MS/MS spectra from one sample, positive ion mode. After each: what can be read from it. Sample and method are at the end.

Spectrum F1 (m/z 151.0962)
strong (>30%): 89.060 [C4H9O2+ loss of C2H6O2]
medium (5-30%): 87.044 [C4H7O2+ loss of C2H8O2]
weak (<5%): 94.029 100.024 105.070 107.070 107.085 119.016 123.964 128.019 133.064 133.086 151.096 [C6H15O4+ (precursor)]
ID: Likely Triethylene glycol, OCCOCCOCCO (C6H14O4, [M+H]+). Observed at 0.6 min.
Candidates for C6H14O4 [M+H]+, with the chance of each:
  Triethylene glycol, OCCOCCOCCO 0.78
  something else 0.22

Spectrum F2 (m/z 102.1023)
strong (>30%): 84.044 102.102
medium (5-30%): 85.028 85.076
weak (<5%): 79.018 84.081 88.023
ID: Likely formula C4H11N3 ([M+H]+, ion C4H12N3+). Observed at 0.4 min.

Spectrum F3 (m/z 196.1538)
strong (>30%): 89.060 [C4H9O2+ loss of C4H13NO2] 90.063 91.054 [C7H7+ loss of CH15NO4]
medium (5-30%): 86.060 [C4H8NO+ loss of C4H14O3] 87.044 [C4H7O2+ loss of C4H15NO2] 88.076 [C4H10NO+ loss of C4H12O3] 96.044 104.070 [C4H10NO2+ loss of C4H12O2] 107.070 [C4H11O3+ loss of C4H11NO] 133.086 [C6H13O3+ loss of C2H9NO] 134.089 136.076 137.059 149.961 150.091 151.086 152.070 161.081 164.082 168.113 172.953 172.977 178.085 178.122 179.082 179.118
weak (<5%): 99.044 [C5H7O2+ loss of C3H15NO2] 173.012
ID: Tentative composition C8H22NO4+. Observed at 0.5 min.

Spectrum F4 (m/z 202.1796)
strong (>30%): 102.091 [C5H12NO+ loss of C6H12O] 202.180 [C11H24NO2+ (precursor)]
medium (5-30%): 86.060 [C4H8NO+ loss of C7H16O]
weak (<5%): 82.065 [C5H8N+ loss of C6H16O2] 84.044 [C4H6NO+ loss of C7H18O] 84.081 [C5H10N+ loss of C6H14O2] 85.065 [C5H9O+ loss of C6H15NO] 86.096 [C5H12N+ loss of C6H12O2] 88.039 [C3H6NO2+ loss of C8H18] 96.081 98.096 99.044 100.075 [C5H10NO+ loss of C6H14O] 123.117 [C9H15+ loss of C2H9NO2] 124.075 126.055 128.070 129.102 131.118 140.143 142.086 144.102 [C7H14NO2+ loss of C4H10] 146.117 [C7H16NO2+ loss of C4H8] 156.102 157.133 184.095 184.109 184.131
ID: [M+H]+ of C11H23NO2; best candidate, uncertain: 4-Hydroxy-1-(2-hydroxyethyl)-2,2,6,6-tetramethylpiperidine, CC1(C)CC(O)CC(C)(C)N1CCO. Observed at 0.5 min.
Candidates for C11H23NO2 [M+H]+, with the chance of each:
  4-Hydroxy-1-(2-hydroxyethyl)-2,2,6,6-tetramethylpiperidine, CC1(C)CC(O)CC(C)(C)N1CCO 0.50
  something else 0.50

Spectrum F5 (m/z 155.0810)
strong (>30%): 155.081 [C7H11N2O2+ (precursor)]
medium (5-30%): 82.065 [C5H8N+ loss of C2H3NO2] 113.963 127.086 [C6H11N2O+ loss of CO]
weak (<5%): 81.070 [C6H9+ loss of CH2N2O2] 84.045 [C4H6NO+ loss of C3H5NO] 84.081 [C5H10N+ loss of C2HNO2] 85.039 [C3H5N2O+ loss of C4H6O] 90.948 95.049 [C6H7O+ loss of CH4N2O] 95.060 [C5H7N2+ loss of C2H4O2] 98.060 [C5H8NO+ loss of C2H3NO] 98.984 99.091 [C5H11N2+ loss of C2O2] 109.101 110.060 [C6H8NO+ loss of CH3NO] 110.071 111.044 [C6H7O2+ loss of CH4N2] 113.071 [C5H9N2O+ loss of C2H2O] 119.951 123.055 [C6H7N2O+ loss of CH4O] 127.058 131.974 137.034 137.070 [C7H9N2O+ loss of H2O] 137.107 138.055 [C7H8NO2+ loss of NH3] 138.091
ID: Likely formula C7H10N2O2 ([M+H]+, ion C7H11N2O2+). Observed at 0.5 min.
Candidates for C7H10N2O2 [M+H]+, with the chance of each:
  Cyclo-prolylglycine, O=C1NCC(=O)N2CCCC12 0.49
  something else 0.51

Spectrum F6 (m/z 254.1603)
strong (>30%): 195.112 [C10H15N2O2+ loss of CH5N3] 254.161 [C11H20N5O2+ (precursor)]
medium (5-30%): 167.118 [C9H15N2O+ loss of C2H5N3O] 194.128 [C10H16N3O+ loss of CH4N2O] 237.134 [C11H17N4O2+ loss of NH3]
weak (<5%): 98.060 125.071 129.054 166.133 219.086
ID: [M+H]+ of C11H19N5O2; a weak lead is Verpacamide A, NC(N)=NCCCC1NC(=O)C2CCCN2C1=O or something close to it. Likely class: Carboxylic acids and derivatives. Observed at 0.4 min.
Candidates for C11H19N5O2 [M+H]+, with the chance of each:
  Verpacamide A, NC(N)=NCCCC1NC(=O)C2CCCN2C1=O 0.60
  something else 0.40

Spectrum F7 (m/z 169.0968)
strong (>30%): 169.097 [C8H13N2O2+ (precursor)]
medium (5-30%): 89.060 90.063 98.060 [C5H8NO+ loss of C3H5NO] 141.102 [C7H13N2O+ loss of CO] 151.086 [C8H11N2O+ loss of H2O] 152.099
weak (<5%): 82.065 [C5H8N+ loss of C3H5NO2] 84.045 [C4H6NO+ loss of C4H7NO] 86.060 [C4H8NO+ loss of C4H5NO] 96.081 [C6H10N+ loss of C2H3NO2] 108.073 109.065 [C7H9O+ loss of CH4N2O] 110.060 [C6H8NO+ loss of C2H5NO] 113.107 [C6H13N2+ loss of C2O2] 115.086 [C5H11N2O+ loss of C3H2O] 121.084 123.055 [C6H7N2O+ loss of C2H6O] 123.091 [C7H11N2+ loss of CH2O2] 124.075 [C7H10NO+ loss of CH3NO] 126.029 127.086 [C6H11N2O+ loss of C2H2O] 134.089 141.040 141.065 [C6H9N2O2+ loss of C2H4] 151.050 152.008 152.071 [C8H10NO2+ loss of NH3]
ID: Likely formula C8H12N2O2 ([M+H]+, ion C8H13N2O2+). Observed at 0.5 min.
Candidates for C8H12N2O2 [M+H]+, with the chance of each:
  Cyclo(-Ala-Pro), CC1N=C(O)C2CCCN2C1=O 0.19
  something else 0.81

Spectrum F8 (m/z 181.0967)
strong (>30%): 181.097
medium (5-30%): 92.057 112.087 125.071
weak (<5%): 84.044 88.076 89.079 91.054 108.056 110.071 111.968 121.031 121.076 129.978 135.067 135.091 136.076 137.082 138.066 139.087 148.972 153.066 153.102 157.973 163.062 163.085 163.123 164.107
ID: Composition C9H13N2O2+; not identified further. Observed at 0.5 min.

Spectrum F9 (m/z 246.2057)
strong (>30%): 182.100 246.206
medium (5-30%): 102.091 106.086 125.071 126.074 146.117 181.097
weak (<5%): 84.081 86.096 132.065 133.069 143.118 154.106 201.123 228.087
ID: Composition C13H28NO3+; not identified further. This scan alone may not settle the call. Observed at 0.5 min.

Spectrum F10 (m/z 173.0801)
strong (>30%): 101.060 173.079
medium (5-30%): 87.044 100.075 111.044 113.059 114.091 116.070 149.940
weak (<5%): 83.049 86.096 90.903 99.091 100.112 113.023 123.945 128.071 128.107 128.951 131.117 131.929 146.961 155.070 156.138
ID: Mass differences fit C2H4O2 to 113.059. Tentative formulas, best first: C8H13O4+ (47% of fragment height). Top candidate: [M+H]+ of C8H12O4. If C8H13O4+: main product ions: 155.070 C8H11O3+, 113.059 C6H9O2+, 113.023 C5H5O3+, 111.044 C6H7O2+, 101.060 C5H9O2+, 87.044 C4H7O2+. Observed at 0.5 min.

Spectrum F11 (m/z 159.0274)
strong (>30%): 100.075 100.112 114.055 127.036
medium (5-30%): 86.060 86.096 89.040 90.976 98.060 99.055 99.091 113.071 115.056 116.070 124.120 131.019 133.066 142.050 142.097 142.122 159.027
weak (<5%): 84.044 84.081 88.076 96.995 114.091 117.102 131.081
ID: Tentative composition C5H4N4NaO+. Another ion of the same compound would help confirm this. Much of the strong signal is not assigned to this ion. Observed at 0.4 min.

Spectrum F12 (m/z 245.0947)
strong (>30%): 181.097 [C9H13N2O2+ loss of CH4OS]
medium (5-30%): 125.071 [C6H9N2O+ loss of C4H8O2S] 132.065 [C5H10NO3+ loss of C5H7NS] 245.095 [C10H17N2O3S+ (precursor)]
weak (<5%): 86.096 153.065 153.102 [C8H13N2O+ loss of C2H4O2S] 227.084 [C10H15N2O2S+ loss of H2O]
ID: [M+H]+ of C10H16N2O3S; a weak lead is Cyclo(L-Pro-OMet), C[S+]([O-])CCC1NC(=O)C2CCCN2C1=O or something close to it. Likely class: Carboxylic acids and derivatives. Observed at 0.4 min.
Candidates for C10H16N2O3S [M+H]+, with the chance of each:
  Cyclo(L-Pro-OMet), C[S+]([O-])CCC1NC(=O)C2CCCN2C1=O 0.61
  something else 0.39

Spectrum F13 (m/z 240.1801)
strong (>30%): 89.060 [C4H9O2+ loss of C6H17NO3] 91.054 [C7H7+ loss of C3H19NO5] 133.086 166.086 195.123 [C8H19O5+ loss of C2H7N]
medium (5-30%): 84.044 84.081 85.028 [C4H5O2+ loss of C6H21NO3] 86.060 98.060 99.044 [C5H7O2+ loss of C5H19NO3] 107.070 [C4H11O3+ loss of C6H15NO2] 113.059 [C6H9O2+ loss of C4H17NO3] 115.075 [C6H11O2+ loss of C4H15NO3] 115.087 117.054 [C5H9O3+ loss of C5H17NO2] 126.055 127.086 129.102 130.086 132.102 148.096 151.096 [C6H15O4+ loss of C4H11NO] 177.112 [C8H17O4+ loss of C2H9NO] 195.067 222.123 222.149 223.108
ID: Likely formula C10H22O5 ([M+NH4]+, ion C10H26NO5+). Likely class: Organooxygen compounds. This scan alone may not settle the call. Observed at 0.6 min.
Candidates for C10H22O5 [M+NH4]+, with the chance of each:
  3,6,9,12-Tetraoxatetradecan-1-ol, CCOCCOCCOCCOCCO 0.39
  something else 0.61

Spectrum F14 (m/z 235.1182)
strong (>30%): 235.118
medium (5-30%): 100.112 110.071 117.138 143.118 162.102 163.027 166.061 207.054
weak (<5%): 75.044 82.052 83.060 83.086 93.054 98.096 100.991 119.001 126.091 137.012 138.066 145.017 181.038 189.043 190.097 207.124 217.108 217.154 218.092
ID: [M+H]+ of C11H14N4O2; best candidate, uncertain: Cyclo(his-pro), O=C1C(Cc2cnc[nH]2)N=C(O)C2CCCN12. Observed at 0.4 min.

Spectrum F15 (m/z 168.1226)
strong (>30%): 89.060 [C4H9O2+ loss of C2H9NO2] 151.096 [C6H15O4+ loss of NH3]
medium (5-30%): 133.086 [C6H13O3+ loss of H2O + NH3]
weak (<5%): 107.070 [C4H11O3+ loss of C2H7NO]
ID: Likely Triethylene glycol, OCCOCCOCCO (C6H14O4, [M+NH4]+). Likely class: Organooxygen compounds. Observed at 0.4 min.
Candidates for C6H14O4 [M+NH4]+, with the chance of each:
  Triethylene glycol, OCCOCCOCCO 0.81
  something else 0.19

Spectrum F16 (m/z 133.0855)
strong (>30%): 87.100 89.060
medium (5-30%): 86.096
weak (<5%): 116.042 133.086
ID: Low-mass fragments fit 89.060 C4H9O2+. Often a marker: 89.060 (polyethylene glycol unit); isomers are possible. Observed at 0.5 min.

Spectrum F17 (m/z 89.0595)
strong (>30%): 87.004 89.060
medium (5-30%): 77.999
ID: Tentative composition C4H9O2+. Possibly formed in the source. Observed at 0.4 min.

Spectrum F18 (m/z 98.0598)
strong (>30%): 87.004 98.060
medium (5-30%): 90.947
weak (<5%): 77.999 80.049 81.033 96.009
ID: Composition C5H8NO+; not identified further. Observed at 0.5 min.

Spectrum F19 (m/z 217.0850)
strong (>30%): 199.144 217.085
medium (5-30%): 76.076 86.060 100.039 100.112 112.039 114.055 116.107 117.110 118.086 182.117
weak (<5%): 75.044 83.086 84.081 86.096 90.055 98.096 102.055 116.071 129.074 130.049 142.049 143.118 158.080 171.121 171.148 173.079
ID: Tentative composition C13H13O3+. This spectrum alone may not be enough to confirm it. Observed at 0.5 min.

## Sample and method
Species: Homo sapiens
Mass spectrometer: Q Exactive
Preparation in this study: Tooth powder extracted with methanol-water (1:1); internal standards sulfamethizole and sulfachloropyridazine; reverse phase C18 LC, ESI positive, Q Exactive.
Run details: extract: methanol-water (1:1); material: tooth powder; clinical group: no disease reported; method: C18 reverse phase, ESI positive, Q Exactive
Title: phase2 1000 teeth
Repository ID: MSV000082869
